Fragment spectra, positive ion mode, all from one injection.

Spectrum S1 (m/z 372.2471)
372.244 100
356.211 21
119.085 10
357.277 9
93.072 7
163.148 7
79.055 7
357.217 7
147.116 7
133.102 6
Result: [M]+ of C25H30N3; a weak lead is Gentian violet cation, CN(C)c1ccc(C(=C2C=CC(=[N+](C)C)C=C2)c2ccc(N(C)C)cc2)cc1 or something close to it. (p = 0.58). Retention time: 373 s.
Candidates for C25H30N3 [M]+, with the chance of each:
- 0.40 Gentian violet cation, CN(C)c1ccc(C(=C2C=CC(=[N+](C)C)C=C2)c2ccc(N(C)C)cc2)cc1
- 0.60 none of these

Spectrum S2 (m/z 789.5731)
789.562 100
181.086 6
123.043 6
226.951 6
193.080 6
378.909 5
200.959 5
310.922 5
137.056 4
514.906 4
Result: Tentative composition C48H78NaO7+. Another ion of the same compound would help confirm this. Retention time: 574 s.

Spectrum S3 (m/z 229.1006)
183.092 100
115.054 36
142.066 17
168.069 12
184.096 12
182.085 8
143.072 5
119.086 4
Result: [M+H]+ of C13H12N2O2, probably CC1=NC(C(=O)O)Cc2c1[nH]c1ccccc21. (p = 0.71). Retention time: 190 s.
Candidates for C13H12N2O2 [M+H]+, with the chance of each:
- 0.71 CC1=NC(C(=O)O)Cc2c1[nH]c1ccccc21
- 0.29 none of these

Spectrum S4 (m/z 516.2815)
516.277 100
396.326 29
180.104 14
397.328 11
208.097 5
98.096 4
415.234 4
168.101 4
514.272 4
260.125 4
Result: C27H43NNaO5S+; most likely C27H43NO5S as [M+Na]+. No structure assigned. Another ion of the same compound would help confirm this. (p = 0.72). Retention time: 272 s.

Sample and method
Source: Homo sapiens
Mass spectrometer: maXis
Clinical group: healthy
Material: feces
Project: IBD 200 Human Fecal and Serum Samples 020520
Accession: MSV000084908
